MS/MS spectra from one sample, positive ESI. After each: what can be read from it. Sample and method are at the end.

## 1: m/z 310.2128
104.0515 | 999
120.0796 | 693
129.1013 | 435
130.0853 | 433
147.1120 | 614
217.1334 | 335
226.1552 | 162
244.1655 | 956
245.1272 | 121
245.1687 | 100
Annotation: No confident formula. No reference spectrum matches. It comes off at 4.2 min.

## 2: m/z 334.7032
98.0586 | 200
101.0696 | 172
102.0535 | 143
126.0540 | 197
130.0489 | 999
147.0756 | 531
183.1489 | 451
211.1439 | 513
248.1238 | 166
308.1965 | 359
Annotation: Low-mass fragments fit 102.0535 C4H8NO2+, 101.0696 C4H9N2O+. No confident formula. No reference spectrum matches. It comes off at 4.7 min.

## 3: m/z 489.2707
120.0799 | 117
136.0748 | 222 <C8H10NO+>
183.1491 | 160 <C10H19N2O+>
211.1438 | 247 <C11H19N2O2+>
233.1286 | 174
245.1284 | 999
246.1313 | 129
261.1232 | 158
279.1338 | 115
489.2700 | 127 <C25H37N4O6+ (precursor)>
Annotation: [M+H]+ of C25H36N4O6; a weak lead is CC(C)CC(N)C(=O)N1CCCC1C(=O)NC(Cc1ccc(O)cc1)C(=O)N1CCCC1C(=O)O or something close to it. Likely class: Polypeptides. It comes off at 4.7 min.
Possible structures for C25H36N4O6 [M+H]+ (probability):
- CC(C)CC(N)C(=O)N1CCCC1C(=O)NC(Cc1ccc(O)cc1)C(=O)N1CCCC1C(=O)O 18%
- CCC(C)C(N)C(=O)N1CCCC1C(=O)NC(Cc1ccc(O)cc1)C(=O)N1CCCC1C(=O)O (in silico) 4%
- not listed 78%

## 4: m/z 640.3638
183.1488 | 491 <C10H19N2O+>
211.1439 | 405 <C11H19N2O2+>
212.1027 | 474
314.1705 | 150
315.1741 | 120
316.1860 | 485
325.1870 | 354
422.2390 | 130
527.2819 | 163
640.3651 | 999 <C29H50N7O9+ (precursor)>
Annotation: Ion C29H50N7O9+, likely [M+H]+ of C29H49N7O9; structure open. Likely class: Polypeptides. This scan alone may not settle the call. It comes off at 4.6 min.

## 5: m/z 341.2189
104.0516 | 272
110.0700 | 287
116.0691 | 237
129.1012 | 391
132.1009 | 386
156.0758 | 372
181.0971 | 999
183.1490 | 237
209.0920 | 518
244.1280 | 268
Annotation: Low-mass fragments fit 116.0691 C5H10NO2+. No confident formula. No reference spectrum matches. It comes off at 4.2 min.

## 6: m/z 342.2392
110.0709 | 142 <C5H8N3+>
116.0692 | 137 <C5H10NO2+>
120.0791 | 84
174.0550 | 71 <C10H8NO2+>
183.1486 | 309 <C10H19N2O+>
211.1429 | 81 <C11H19N2O2+>
212.1022 | 123 <C9H14N3O3+>
229.1547 | 999
230.1579 | 87
297.1966 | 167
Annotation: [M+H]+ of C17H31N3O4; a weak lead is diprotin A, CCC(C)C(N)C(=O)N1CCCC1C(=O)NC(C(=O)O)C(C)CC or something close to it. It comes off at 4.7 min.
Possible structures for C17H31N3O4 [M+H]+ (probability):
- diprotin A, CCC(C)C(N)C(=O)N1CCCC1C(=O)NC(C(=O)O)C(C)CC 32%
- Ile-Pro-Leu, CCC(C)C(N)C(=O)N1CCCC1C(=O)NC(CC(C)C)C(=O)O 4%
- not listed 64%

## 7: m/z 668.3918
126.0539 | 142 <C6H8NO2+>
183.1490 | 501 <C10H19N2O+>
211.1438 | 630 <C11H19N2O2+>
248.1240 | 274
308.1962 | 287
421.2800 | 122
458.2603 | 260
555.3128 | 999
556.3161 | 269
668.3956 | 948 <C31H54N7O9+ (precursor)>
Annotation: [M+H]+ of C31H53N7O9; a weak lead is CCC(C)C(N)C(=O)N1CCCC1C(=O)N1CCCC1C(=O)NC(CC(C)C)C(=O)NC(C(=O)NC(CCC(N)=O)C(=O)O)C(C)O or something close to it. Likely class: Polypeptides. It comes off at 4.5 min.
Possible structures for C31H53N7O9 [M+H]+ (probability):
- CCC(C)C(N)C(=O)N1CCCC1C(=O)N1CCCC1C(=O)NC(CC(C)C)C(=O)NC(C(=O)NC(CCC(N)=O)C(=O)O)C(C)O 37%
- CCC(C)C(N)C(=O)N1CCCC1C(=O)N1CCCC1C(=O)NC(C(=O)NC(C(=O)NC(CCC(N)=O)C(=O)O)C(C)O)C(C)CC (in silico) 3%
- not listed 60%

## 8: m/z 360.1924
116.0694 | 999 <C5H10NO2+>
117.0726 | 50
120.0797 | 826
121.0829 | 51
167.0814 | 136 <C8H11N2O2+>
217.1335 | 969 <C13H17N2O+>
218.1362 | 138
245.1283 | 166 <C14H17N2O2+>
247.1122 | 70 <C18H15O+>
263.1392 | 251
Annotation: [M+H]+ of C19H25N3O4; a weak lead is Pro-Phe-Pro, O=C(NC(Cc1ccccc1)C(=O)N1CCCC1C(=O)O)C1CCCN1 or something close to it. Likely class: Polypeptides. It comes off at 4.2 min.
Possible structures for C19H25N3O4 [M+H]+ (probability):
- Pro-Phe-Pro, O=C(NC(Cc1ccccc1)C(=O)N1CCCC1C(=O)O)C1CCCN1 57%
- Phe-Pro-Pro, NC(Cc1ccccc1)C(=O)N1CCCC1C(=O)N1CCCC1C(=O)O 8%
- not listed 35%

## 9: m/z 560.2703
120.0797 | 190
141.1014 | 245 <C7H13N2O+>
169.0970 | 385 <C8H13N2O2+>
170.1003 | 31
217.1330 | 61 <C13H17N2O+>
245.1131 | 999
246.1164 | 115
316.1653 | 105
392.1812 | 113
560.2706 | 287 <C27H38N5O8+ (precursor)>
Annotation: [M+H]+ of C27H37N5O8; probably CC(N)C(=O)N1CCCC1C(=O)NC(Cc1ccccc1)C(=O)N1CCCC1C(=O)NC(CCC(=O)O)C(=O)O or a near isomer. Likely class: Polypeptides. It comes off at 4.4 min.
Possible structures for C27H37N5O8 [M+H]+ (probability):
- CC(N)C(=O)N1CCCC1C(=O)NC(Cc1ccccc1)C(=O)N1CCCC1C(=O)NC(CCC(=O)O)C(=O)O 78%
- not listed 22%

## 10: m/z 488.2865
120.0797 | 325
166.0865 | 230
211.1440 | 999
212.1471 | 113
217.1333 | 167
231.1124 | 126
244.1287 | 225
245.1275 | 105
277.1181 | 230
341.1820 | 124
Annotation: Formula candidates: C30H38N3O3+ (93% of fragment height). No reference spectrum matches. It comes off at 4.3 min.

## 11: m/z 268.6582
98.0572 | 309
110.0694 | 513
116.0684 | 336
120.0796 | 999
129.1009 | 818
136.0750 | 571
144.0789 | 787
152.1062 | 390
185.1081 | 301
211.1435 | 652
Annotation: No confident formula. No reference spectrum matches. It comes off at 4.3 min.

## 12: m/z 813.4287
183.1488 | 385 <C10H19N2O+>
211.1439 | 446 <C11H19N2O2+>
217.1180 | 622
294.1807 | 215
312.1913 | 987
318.1656 | 486
528.3019 | 999
529.3049 | 247
597.3229 | 616
813.4302 | 432 <C36H61N8O13+ (precursor)>
Annotation: Ion C36H61N8O13+, likely [M+H]+ of C36H60N8O13; structure open. It comes off at 4.5 min.

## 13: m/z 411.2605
98.0951 | 132 <C6H12N+>
112.1109 | 168 <C7H14N+>
141.1377 | 115 <C8H17N2+>
153.1017 | 643 <C8H13N2O+>
169.1331 | 412 <C9H17N2O+>
181.0973 | 232 <C9H13N2O2+>
197.1282 | 425 <C10H17N2O2+>
215.1388 | 999
216.1423 | 112
298.1761 | 497
Annotation: Best ion formula, uncertain: C20H35N4O5+. It comes off at 4.4 min.

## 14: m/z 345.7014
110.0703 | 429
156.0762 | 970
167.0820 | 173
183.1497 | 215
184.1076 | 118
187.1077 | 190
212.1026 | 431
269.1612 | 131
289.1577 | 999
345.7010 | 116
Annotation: No confident formula. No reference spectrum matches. It comes off at 4.2 min.

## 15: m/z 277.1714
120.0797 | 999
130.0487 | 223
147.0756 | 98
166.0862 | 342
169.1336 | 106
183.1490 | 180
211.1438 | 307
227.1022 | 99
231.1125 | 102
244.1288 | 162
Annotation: Formula candidates: C12H25N2O5+ (77% of fragment height). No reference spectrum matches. It comes off at 4.3 min.

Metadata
Species: Photorhabdus or Xenorhabdus
Instrument: impact
Preparation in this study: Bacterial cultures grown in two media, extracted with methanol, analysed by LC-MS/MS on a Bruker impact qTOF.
Material: bacterial culture extract
Extract: methanol
Method: Bruker impact qTOF LC-MS/MS
Project: PhotoXeno Thai screen
